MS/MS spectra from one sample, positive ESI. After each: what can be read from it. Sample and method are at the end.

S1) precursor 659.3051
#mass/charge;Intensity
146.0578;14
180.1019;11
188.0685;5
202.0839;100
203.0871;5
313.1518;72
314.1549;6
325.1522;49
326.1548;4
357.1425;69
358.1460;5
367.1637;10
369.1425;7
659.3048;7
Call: Ion formula probably C34H44N4NaO8+. (p = 0.61). Eluted at 257 s.
Assigned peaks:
- 146.0578: C7H9NNaO+
- 180.1019: C10H14NO2+
- 188.0685: C9H11NNaO2+
- 202.0839: C10H13NNaO2+
- 357.1425: C17H22N2NaO5+
- 369.1425: C18H22N2NaO5+
- 659.3048: C34H44N4NaO8+ (precursor)

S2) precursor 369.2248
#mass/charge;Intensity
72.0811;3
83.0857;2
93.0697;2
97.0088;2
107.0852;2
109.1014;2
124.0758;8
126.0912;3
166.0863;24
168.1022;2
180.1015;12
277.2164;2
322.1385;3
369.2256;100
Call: The ion is C18H34NaO6+. This ion alone may not settle the call. Eluted at 258 s.

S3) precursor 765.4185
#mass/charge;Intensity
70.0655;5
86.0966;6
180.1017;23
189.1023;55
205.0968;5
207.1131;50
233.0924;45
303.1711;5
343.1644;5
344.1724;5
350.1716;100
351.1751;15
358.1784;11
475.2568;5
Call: Low-mass fragments fit 86.0966 C5H12N+, 70.0655 C4H8N+. Formula: undetermined. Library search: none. Eluted at 260 s.

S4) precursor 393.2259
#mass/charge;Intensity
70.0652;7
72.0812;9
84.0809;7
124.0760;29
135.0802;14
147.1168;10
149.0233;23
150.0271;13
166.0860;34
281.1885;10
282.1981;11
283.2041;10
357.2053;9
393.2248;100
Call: Mass differences fit 2 H2O to 357.2053. Low-mass fragments fit 147.1168 C11H15+, 135.0802 C9H11O+, 124.0760 C7H10NO+, 84.0809 C5H10N+, 72.0812 C4H10N+, 70.0652 C4H8N+. Formula: undetermined. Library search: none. Eluted at 260 s.

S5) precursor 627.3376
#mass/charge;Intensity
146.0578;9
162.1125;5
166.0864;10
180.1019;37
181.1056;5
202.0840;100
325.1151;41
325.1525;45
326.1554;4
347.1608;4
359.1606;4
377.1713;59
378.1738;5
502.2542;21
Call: Ion formula probably C33H47N4O8+. The call may need more than this one scan. (p = 0.61). Eluted at 261 s.
Assigned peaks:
- 162.1125: C7H16NO3+
- 166.0864: C9H12NO2+
- 180.1019: C10H14NO2+
- 325.1151: C13H17N4O6+
- 325.1525: C16H23NO6+•
- 347.1608: C18H23N2O5+
- 359.1606: C19H23N2O5+
- 377.1713: C19H25N2O6+
- 502.2542: C26H36N3O7+

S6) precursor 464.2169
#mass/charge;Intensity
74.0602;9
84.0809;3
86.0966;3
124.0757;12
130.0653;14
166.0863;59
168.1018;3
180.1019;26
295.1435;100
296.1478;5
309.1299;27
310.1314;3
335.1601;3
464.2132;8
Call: Likely formula C26H29N3O5 ([M+H]+, ion C26H30N3O5+). (p = 0.72). Eluted at 262 s.
Assigned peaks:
- 74.0602: C3H8NO+
- 124.0757: C7H10NO+
- 130.0653: C9H8N+
- 166.0863: C9H12NO2+
- 180.1019: C10H14NO2+
- 295.1435: C18H19N2O2+
- 464.2132: C26H30N3O5+ (precursor)
Ranked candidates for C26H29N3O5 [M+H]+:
- Cc1c(O)[nH]c(Cc2[nH]c(Cc3c[nH]c4ccccc34)c(C)c2CCC(=O)O)c1CCC(=O)O (in silico) (7%)
- Cc1c(O)[nH]c(Cc2[nH]c(Cc3cc4ccccc4[nH]3)c(C)c2CCC(=O)O)c1CCC(=O)O (in silico) (6%)
- not listed (87%)

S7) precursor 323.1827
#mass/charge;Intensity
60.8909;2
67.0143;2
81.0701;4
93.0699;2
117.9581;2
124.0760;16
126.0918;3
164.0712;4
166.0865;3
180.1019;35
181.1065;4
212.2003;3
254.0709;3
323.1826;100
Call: Low-mass fragments fit 126.0918 C7H12NO+, 124.0760 C7H10NO+, 93.0699 C7H9+, 81.0701 C6H9+. Formula: undetermined. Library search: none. Eluted at 262 s.

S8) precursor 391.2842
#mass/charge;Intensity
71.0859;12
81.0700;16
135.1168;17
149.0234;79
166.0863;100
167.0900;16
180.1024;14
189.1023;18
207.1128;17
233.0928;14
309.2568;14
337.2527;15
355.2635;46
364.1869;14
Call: The ion is C24H39O4+. Likely class: Steroids and steroid derivatives. (p = 0.99). Eluted at 263 s.
Assigned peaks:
- 71.0859: C5H11+
- 81.0700: C6H9+
- 135.1168: C10H15+
- 149.0234: C8H5O3+
- 309.2568: C23H33+ (CH6O4 lost)
- 337.2527: C24H33O+ (3 H2O lost)
- 355.2635: C24H35O2+ (2 H2O lost)

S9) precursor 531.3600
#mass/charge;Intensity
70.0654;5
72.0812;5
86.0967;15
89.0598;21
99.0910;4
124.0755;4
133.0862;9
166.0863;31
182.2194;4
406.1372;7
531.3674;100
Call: Low-mass fragments fit 133.0862 C6H13O3+, 124.0755 C7H10NO+, 99.0910 C5H11N2+, 89.0598 C4H9O2+, 86.0967 C5H12N+, 72.0812 C4H10N+, 70.0654 C4H8N+. Formula: undetermined. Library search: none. Eluted at 264 s.

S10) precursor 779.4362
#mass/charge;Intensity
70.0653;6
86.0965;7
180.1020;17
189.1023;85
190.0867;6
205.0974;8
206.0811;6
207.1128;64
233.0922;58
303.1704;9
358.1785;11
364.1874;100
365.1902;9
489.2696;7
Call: Low-mass fragments fit 86.0965 C5H12N+, 70.0653 C4H8N+. Formula: undetermined. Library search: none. Eluted at 264 s.

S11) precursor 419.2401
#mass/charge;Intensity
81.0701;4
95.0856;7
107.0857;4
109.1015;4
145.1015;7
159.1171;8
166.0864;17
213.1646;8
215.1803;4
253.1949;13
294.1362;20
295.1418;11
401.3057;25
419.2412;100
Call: Low-mass fragments fit 159.1171 C12H15+, 145.1015 C11H13+, 109.1015 C8H13+, 107.0857 C8H11+, 95.0856 C7H11+, 81.0701 C6H9+. Formula: undetermined. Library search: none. Eluted at 264 s.

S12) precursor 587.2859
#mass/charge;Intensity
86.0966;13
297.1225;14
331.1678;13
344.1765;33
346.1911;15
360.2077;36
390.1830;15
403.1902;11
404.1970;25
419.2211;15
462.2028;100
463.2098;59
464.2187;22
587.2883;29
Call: Likely formula C33H38N4O6 ([M+H]+, ion C33H39N4O6+). Likely class: Tetrapyrroles and derivatives. (p = 0.89). Eluted at 265 s.
Assigned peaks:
- 86.0966: C5H12N+
- 297.1225: C17H17N2O3+
- 344.1765: C22H22N3O+
- 346.1911: C22H24N3O+
- 360.2077: C23H26N3O+
- 403.1902: C26H27O4+
- 404.1970: C24H26N3O3+
- 419.2211: C27H31O4+
- 462.2028: C26H28N3O5+
- 464.2187: C26H30N3O5+
- 587.2883: C33H39N4O6+ (precursor)

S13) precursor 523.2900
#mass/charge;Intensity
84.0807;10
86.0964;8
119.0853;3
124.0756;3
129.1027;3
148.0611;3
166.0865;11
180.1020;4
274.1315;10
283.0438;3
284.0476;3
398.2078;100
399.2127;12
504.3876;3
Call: Low-mass fragments fit 86.0964 C5H12N+, 84.0807 C5H10N+. Formula: undetermined. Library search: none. Eluted at 268 s.

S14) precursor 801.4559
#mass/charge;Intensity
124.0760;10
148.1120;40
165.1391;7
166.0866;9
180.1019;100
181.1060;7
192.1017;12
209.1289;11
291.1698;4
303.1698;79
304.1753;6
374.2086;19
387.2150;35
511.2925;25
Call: Low-mass fragments fit 166.0866 C9H12NO2+, 165.1391 C10H17N2+, 148.1120 C10H14N+, 124.0760 C7H10NO+. Formula: undetermined. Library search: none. Eluted at 269 s.

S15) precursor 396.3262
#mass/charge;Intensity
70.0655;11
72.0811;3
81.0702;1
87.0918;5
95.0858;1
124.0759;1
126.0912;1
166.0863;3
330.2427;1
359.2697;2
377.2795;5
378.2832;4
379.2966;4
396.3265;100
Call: Ion formula probably C27H42NO+. Eluted at 270 s.

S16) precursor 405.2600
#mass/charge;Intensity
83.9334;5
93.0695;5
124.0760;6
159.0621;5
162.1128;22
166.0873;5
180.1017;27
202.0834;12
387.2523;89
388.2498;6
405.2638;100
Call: Low-mass fragments fit 162.1128 C7H16NO3+, 124.0760 C7H10NO+, 93.0695 C7H9+. Formula: undetermined. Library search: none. Eluted at 273 s.

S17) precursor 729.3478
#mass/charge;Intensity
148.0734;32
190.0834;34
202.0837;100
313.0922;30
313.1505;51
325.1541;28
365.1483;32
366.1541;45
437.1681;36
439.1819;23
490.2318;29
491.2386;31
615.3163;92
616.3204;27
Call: Formula: undetermined. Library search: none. Eluted at 274 s.

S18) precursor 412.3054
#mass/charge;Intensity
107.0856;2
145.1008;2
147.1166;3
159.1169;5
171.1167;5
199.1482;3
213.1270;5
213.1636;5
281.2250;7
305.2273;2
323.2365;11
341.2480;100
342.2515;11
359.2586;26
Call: [M+NH4]+ of C23H38O5; best candidate, uncertain: Norcholic acid, CC(CC(=O)O)C1CCC2C3C(O)CC4CC(O)CCC4(C)C3CC(O)C12C. Likely class: Steroids and steroid derivatives. (p = 0.53). Eluted at 275 s.
Assigned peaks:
- 159.1169: C12H15+
- 171.1167: C13H15+
- 213.1270: C15H17O+
- 213.1636: C16H21+
- 323.2365: C23H31O+ (H11NO4 lost)
- 341.2480: C23H33O2+ (H9NO3 lost)
- 359.2586: C23H35O3+ (2 H2O + NH3 lost)
Ranked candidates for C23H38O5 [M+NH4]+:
- Norcholic acid, CC(CC(=O)O)C1CCC2C3C(O)CC4CC(O)CCC4(C)C3CC(O)C12C (53%)
- CC(CCC(=O)O)C1CCC2C1C(O)CC1C2C(O)CC2CC(O)CCC21C (8%)
- CC(CCC(=O)O)C1CCC2C3C(O)CC4CC(O)CCC4C3CC(O)C12C (5%)
- Noravicholic acid, CC(CC(=O)O)C1C(O)CC2C3C(O)CC4CC(O)CCC4(C)C3CCC21C (4%)
- CC(CCC(=O)O)C1C(O)CC2C1CCC1C2C(O)CC2CC(O)CCC21C (4%)
- not listed (26%)

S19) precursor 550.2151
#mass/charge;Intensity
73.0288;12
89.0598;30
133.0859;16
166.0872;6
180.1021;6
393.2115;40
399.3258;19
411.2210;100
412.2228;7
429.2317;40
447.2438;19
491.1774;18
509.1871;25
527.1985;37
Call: Low-mass fragments fit 133.0859 C6H13O3+, 89.0598 C4H9O2+, 73.0288 C3H5O2+. Formula: undetermined. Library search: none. Eluted at 276 s.

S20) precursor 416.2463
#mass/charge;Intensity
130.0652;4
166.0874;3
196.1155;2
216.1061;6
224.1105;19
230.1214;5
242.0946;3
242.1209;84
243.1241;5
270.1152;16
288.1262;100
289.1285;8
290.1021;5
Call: Candidate ion formulas, none certain: C21H38NO5S+ (73% of fragment height). The first would be C21H37NO5S as [M+H]+. Assuming C21H38NO5S+: fragments: 288.1262 C13H22NO4S+, 270.1152 C13H20NO3S+, 242.1209 C12H20NO2S+, 230.1214 C11H20NO2S+, 224.1105 C12H18NOS+, 216.1061 C10H18NO2S+. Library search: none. Eluted at 276 s.

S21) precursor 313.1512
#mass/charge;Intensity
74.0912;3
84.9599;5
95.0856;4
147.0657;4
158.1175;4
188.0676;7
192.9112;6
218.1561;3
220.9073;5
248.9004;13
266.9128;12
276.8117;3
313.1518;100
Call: Low-mass fragments fit 158.1175 C8H16NO2+, 95.0856 C7H11+. Formula: undetermined. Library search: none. Eluted at 280 s.

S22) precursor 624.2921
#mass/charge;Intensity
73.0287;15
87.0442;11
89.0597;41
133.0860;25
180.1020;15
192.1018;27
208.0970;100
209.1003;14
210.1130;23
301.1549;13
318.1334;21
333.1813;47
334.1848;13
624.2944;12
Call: Low-mass fragments fit 133.0860 C6H13O3+, 89.0597 C4H9O2+, 87.0442 C4H7O2+, 73.0287 C3H5O2+. Formula: undetermined. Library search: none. Eluted at 280 s.

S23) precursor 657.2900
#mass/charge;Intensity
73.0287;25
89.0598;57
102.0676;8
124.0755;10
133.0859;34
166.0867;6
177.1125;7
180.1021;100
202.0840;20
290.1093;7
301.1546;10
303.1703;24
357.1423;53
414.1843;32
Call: Ion formula probably C34H42N4NaO8+. This ion alone may not settle the call. (p = 0.56). Eluted at 282 s.
Assigned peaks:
- 73.0287: C3H5O2+
- 124.0755: C7H10NO+
- 166.0867: C9H12NO2+
- 180.1021: C10H14NO2+
- 202.0840: C10H13NNaO2+
- 301.1546: C17H21N2O3+
- 303.1703: C17H23N2O3+
- 357.1423: C17H22N2NaO5+

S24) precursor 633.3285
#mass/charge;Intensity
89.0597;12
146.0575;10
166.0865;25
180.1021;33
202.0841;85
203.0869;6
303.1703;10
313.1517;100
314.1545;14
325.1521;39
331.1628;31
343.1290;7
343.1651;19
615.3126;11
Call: Likely formula C33H46N4O7 ([M+Na]+, ion C33H46N4NaO7+). Likely class: Tetrapyrroles and derivatives. (p = 0.83). Eluted at 283 s.
Assigned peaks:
- 146.0575: C7H9NNaO+
- 166.0865: C9H12NO2+
- 180.1021: C10H14NO2+
- 202.0841: C10H13NNaO2+
- 303.1703: C17H23N2O3+
- 331.1628: C16H24N2NaO4+
- 343.1651: C19H23N2O4+
- 615.3126: C33H44N4NaO6+ (H2O lost)

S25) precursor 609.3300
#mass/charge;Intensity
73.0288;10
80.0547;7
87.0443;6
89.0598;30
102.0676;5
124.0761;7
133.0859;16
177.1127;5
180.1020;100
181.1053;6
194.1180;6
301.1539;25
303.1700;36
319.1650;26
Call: Low-mass fragments fit 133.0859 C6H13O3+, 124.0761 C7H10NO+, 89.0598 C4H9O2+, 87.0443 C4H7O2+, 73.0288 C3H5O2+. Formula: undetermined. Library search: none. Eluted at 285 s.

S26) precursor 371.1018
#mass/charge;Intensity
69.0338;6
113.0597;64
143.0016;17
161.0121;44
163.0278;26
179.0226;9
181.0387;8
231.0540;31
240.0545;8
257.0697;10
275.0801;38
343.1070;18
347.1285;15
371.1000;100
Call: Mass differences fit CO to 343.1070. Low-mass fragments fit 113.0597 C6H9O2+, 69.0338 C4H5O+. Formula: undetermined. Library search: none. Eluted at 287 s.

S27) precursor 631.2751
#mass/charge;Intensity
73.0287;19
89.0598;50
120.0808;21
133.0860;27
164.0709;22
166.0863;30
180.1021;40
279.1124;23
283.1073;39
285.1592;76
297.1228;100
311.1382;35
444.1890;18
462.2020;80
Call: Low-mass fragments fit 133.0860 C6H13O3+, 120.0808 C8H10N+, 89.0598 C4H9O2+, 73.0287 C3H5O2+. Formula: undetermined. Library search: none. Eluted at 291 s.

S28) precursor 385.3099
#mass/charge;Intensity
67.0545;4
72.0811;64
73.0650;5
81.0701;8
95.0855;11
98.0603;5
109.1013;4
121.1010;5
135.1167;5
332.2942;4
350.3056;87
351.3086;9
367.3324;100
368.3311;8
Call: Ion formula probably C26H41O2+. This scan alone may not settle the call. Much of the strong signal is not assigned to this ion. Eluted at 291 s.

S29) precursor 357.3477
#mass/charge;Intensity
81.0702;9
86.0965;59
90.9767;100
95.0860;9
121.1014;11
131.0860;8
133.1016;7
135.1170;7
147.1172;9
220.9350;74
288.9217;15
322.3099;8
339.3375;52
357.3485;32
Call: Likely formula C21H44N2O2 ([M+H]+, ion C21H45N2O2+). Much of the strong signal is not assigned to this ion. Eluted at 291 s.

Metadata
Source: Homo sapiens
MS platform: Q Exactive
Preparation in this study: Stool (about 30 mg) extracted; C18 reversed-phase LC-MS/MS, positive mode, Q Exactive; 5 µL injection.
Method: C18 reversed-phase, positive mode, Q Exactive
Clinical group: inflammatory bowel disease
Material: feces
Title: SEED - Hyperbaric
